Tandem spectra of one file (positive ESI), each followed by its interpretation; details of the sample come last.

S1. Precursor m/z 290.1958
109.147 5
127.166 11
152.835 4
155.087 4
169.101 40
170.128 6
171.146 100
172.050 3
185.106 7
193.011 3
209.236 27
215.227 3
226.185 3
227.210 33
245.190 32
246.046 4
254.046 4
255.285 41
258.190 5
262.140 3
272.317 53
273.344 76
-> Low-mass fragments fit 170.128 C8H16N3O+. Formula: undetermined. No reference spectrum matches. Eluted at 310 s.

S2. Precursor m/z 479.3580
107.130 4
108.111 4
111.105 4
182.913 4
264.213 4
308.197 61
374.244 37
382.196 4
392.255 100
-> Candidate ion formulas, none certain: C26H47N4O4+ 0.24. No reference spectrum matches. Eluted at 677 s.

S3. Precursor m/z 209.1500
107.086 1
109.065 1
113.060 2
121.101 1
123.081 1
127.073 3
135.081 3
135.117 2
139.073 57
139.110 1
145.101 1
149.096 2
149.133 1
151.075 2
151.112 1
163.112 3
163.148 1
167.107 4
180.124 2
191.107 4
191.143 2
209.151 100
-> Formula: undetermined. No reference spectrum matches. Eluted at 275 s.

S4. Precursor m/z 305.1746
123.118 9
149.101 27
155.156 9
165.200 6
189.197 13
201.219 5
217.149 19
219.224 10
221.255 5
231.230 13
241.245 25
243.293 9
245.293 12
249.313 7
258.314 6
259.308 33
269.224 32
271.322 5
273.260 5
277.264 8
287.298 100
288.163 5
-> Composition C18H25O4+; not identified further. This scan alone may not settle the call. Much of the strong signal is not assigned to this ion. Eluted at 702 s.

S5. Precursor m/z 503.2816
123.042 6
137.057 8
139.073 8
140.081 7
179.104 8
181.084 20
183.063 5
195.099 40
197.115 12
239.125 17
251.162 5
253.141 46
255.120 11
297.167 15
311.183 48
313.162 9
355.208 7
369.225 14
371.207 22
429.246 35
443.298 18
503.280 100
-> Candidate ion formulas, none certain: C23H44NaO10+ 0.13. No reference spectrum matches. Eluted at 332 s.

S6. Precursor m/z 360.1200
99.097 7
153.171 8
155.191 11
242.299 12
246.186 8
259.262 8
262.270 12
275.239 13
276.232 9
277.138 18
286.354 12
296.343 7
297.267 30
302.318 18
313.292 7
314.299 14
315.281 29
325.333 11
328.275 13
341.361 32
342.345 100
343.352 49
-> Formula: undetermined. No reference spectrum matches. Eluted at 463 s.

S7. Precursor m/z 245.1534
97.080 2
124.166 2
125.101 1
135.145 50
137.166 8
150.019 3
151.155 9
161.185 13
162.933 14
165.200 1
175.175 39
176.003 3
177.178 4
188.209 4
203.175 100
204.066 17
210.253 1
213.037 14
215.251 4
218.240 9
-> Tentative composition C16H21O2+. This scan alone may not settle the call. Much of the strong signal is not assigned to this ion. Eluted at 532 s.

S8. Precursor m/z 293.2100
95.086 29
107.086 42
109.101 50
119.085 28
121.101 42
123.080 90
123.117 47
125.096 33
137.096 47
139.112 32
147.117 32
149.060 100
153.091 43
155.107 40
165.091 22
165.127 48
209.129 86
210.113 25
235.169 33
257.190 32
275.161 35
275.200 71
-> Precursor loses H2O to 275.200, 2 H2O to 257.190. Low-mass fragments fit 155.107 C9H15O2+, 147.117 C11H15+, 139.112 C9H15O+, 137.096 C9H13O+, 125.096 C8H13O+, 123.117 C9H15+, 123.080 C8H11O+, 121.101 C9H13+, 119.085 C9H11+, 109.101 C8H13+, 107.086 C8H11+, 95.086 C7H11+. Formula: undetermined. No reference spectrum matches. Eluted at 586 s.

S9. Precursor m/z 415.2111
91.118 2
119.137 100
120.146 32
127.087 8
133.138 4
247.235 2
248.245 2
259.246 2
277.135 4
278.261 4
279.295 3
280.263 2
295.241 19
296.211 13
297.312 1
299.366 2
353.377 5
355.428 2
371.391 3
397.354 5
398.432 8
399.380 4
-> Tentative composition C24H31O6+. This ion alone may not settle the call. Much of the strong signal is not assigned to this ion. Eluted at 542 s.

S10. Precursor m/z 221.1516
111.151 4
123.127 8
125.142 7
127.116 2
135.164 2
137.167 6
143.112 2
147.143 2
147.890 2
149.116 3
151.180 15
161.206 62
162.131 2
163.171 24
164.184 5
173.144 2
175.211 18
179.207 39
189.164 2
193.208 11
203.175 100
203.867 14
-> Tentative composition C12H22NaO2+. This scan alone may not settle the call. Much of the strong signal is not assigned to this ion. Eluted at 315 s.

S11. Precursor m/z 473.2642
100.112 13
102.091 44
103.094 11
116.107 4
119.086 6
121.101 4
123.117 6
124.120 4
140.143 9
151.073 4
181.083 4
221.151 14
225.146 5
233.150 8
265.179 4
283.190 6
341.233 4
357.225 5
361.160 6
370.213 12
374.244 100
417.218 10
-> Low-mass fragments fit 140.143 C9H18N+, 123.117 C9H15+, 119.086 C9H11+, 102.091 C5H12NO+, 100.112 C6H14N+. Formula: undetermined. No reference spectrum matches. Eluted at 534 s.

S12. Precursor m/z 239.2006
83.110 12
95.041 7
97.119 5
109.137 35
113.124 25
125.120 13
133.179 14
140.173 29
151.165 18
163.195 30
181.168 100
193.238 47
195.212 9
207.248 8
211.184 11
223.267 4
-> Tentative composition C15H27O2+. This scan alone may not settle the call. Much of the strong signal is not assigned to this ion. Eluted at 632 s.

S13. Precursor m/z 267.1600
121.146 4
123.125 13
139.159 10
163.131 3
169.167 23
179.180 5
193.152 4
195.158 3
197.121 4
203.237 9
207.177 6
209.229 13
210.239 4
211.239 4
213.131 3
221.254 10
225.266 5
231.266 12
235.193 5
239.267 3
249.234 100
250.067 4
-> Composition C15H23O4+; not identified further. This scan alone may not settle the call. Much of the strong signal is not assigned to this ion. Eluted at 391 s.

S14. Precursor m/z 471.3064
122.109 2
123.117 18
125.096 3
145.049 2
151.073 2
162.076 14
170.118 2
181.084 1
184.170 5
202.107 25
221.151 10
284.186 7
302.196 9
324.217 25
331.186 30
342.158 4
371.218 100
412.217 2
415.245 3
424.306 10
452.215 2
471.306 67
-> Tentative composition C24H43N2O7+. Eluted at 580 s.
Peaks:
  123.117: C9H15+
  162.076: C6H12NO4+
  184.170: C11H22NO+
  202.107: C9H16NO4+
  284.186: C15H26NO4+
  302.196: C15H28NO5+
  324.217: C18H30NO4+
  331.186: C15H27N2O6+
  371.218: C18H31N2O6+
  471.306: C24H43N2O7+ precursor

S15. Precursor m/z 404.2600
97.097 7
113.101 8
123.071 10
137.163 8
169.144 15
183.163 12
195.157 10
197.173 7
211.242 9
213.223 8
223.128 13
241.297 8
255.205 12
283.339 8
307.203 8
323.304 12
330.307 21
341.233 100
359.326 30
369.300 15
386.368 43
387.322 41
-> Low-mass fragments fit 169.144 C8H17N4+. Formula: undetermined. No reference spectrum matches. Eluted at 316 s.

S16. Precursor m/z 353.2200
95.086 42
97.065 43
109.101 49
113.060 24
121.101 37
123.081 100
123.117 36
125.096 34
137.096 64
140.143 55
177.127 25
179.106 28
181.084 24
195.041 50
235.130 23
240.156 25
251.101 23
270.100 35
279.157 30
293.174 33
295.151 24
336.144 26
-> Low-mass fragments fit 140.143 C9H18N+, 137.096 C9H13O+, 125.096 C8H13O+, 123.117 C9H15+, 123.081 C8H11O+, 121.101 C9H13+, 113.060 C6H9O2+, 109.101 C8H13+, 97.065 C6H9O+, 95.086 C7H11+. Formula: undetermined. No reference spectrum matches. Eluted at 399 s.

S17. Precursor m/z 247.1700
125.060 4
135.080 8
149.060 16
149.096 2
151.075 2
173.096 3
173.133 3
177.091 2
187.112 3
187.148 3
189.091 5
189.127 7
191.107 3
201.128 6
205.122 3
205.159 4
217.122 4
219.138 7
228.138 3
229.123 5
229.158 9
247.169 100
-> Likely formula C16H22O2 ([M+H]+, ion C16H23O2+). Eluted at 359 s.
Peaks:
  125.060: C7H9O2+
  135.080: C9H11O+
  149.060: C9H9O2+
  149.096: C10H13O+
  151.075: C9H11O2+
  173.096: C12H13O+
  173.133: C13H17+
  177.091: C11H13O2+
  187.112: C13H15O+
  187.148: C14H19+
  189.091: C12H13O2+
  189.127: C13H17O+
  191.107: C12H15O2+
  201.128: C14H17O+
  205.122: C13H17O2+
  205.159: C14H21O+
  217.122: C14H17O2+
  219.138: C14H19O2+
  229.158: C16H21O+
  247.169: C16H23O2+ precursor

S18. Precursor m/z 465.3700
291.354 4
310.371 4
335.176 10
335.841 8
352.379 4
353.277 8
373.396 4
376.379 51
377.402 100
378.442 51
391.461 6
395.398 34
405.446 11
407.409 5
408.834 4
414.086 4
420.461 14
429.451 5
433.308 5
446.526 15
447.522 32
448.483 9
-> Tentative composition C30H50NaO2+. Much of the strong signal is not assigned to this ion. Eluted at 523 s.

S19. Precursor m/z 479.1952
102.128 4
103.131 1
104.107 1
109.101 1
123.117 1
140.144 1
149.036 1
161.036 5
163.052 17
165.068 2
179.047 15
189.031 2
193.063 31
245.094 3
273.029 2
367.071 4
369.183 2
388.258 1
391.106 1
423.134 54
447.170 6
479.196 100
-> Tentative composition C21H37O8P2+. Eluted at 619 s.
Peaks:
  161.036: C6H10O3P+
  163.052: C6H12O3P+
  165.068: C6H14O3P+
  179.047: C6H12O4P+
  193.063: C7H14O4P+
  245.094: C11H18O4P+
  367.071: C13H21O8P2+
  423.134: C17H29O8P2+
  447.170: C20H33O7P2+
  479.196: C21H37O8P2+ precursor

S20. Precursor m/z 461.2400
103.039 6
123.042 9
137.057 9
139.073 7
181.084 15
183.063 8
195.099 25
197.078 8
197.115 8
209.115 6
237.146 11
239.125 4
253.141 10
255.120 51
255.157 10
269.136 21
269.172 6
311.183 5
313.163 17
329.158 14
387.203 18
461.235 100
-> Low-mass fragments fit 103.039 C4H7O3+. Formula: undetermined. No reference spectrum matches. Eluted at 307 s.

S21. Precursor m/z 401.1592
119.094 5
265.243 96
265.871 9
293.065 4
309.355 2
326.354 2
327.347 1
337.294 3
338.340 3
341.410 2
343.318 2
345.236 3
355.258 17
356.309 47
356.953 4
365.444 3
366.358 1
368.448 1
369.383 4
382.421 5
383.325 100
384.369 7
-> Tentative composition C22H25O7+. This scan alone may not settle the call. Much of the strong signal is not assigned to this ion. Eluted at 409 s.

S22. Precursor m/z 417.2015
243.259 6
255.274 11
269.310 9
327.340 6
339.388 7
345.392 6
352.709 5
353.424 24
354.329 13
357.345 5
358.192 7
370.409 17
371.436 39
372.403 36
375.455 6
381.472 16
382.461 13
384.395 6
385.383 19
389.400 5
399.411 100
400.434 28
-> Tentative composition C22H29N2O6+. This ion alone may not settle the call. Much of the strong signal is not assigned to this ion. Eluted at 346 s.

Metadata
Organism or sample type: Homo sapiens
Instrument: LTQ Orbitrap Velos
Run details: treatment: icMERS-CoV infection; time: 12 h; material: primary human airway epithelial cells; method: lipidomics LC-MS/MS positive mode, HSS T3 column, LTQ Orbitrap Velos
Data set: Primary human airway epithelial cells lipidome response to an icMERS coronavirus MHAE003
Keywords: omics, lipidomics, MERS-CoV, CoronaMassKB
